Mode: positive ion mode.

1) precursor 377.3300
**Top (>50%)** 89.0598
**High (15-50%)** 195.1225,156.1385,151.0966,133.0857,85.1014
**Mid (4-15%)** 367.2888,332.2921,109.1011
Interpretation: Not annotated. Observed at 2.6 min.

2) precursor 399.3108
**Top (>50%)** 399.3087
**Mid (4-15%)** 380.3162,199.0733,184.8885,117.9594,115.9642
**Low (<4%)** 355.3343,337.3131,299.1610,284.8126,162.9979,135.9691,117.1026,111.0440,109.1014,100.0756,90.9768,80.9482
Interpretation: Not annotated. Observed at 2.6 min.

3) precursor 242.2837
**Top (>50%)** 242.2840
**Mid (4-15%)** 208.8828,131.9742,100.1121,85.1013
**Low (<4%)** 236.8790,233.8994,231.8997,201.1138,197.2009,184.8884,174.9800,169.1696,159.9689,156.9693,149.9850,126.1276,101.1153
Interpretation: Ion formula probably C16H36N+. Observed at 2.6 min.

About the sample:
Mass spectrometer: Q Exactive
This injection: run type: blank
Dataset: ONR MouseStudy
Keywords: Sleep Disruption
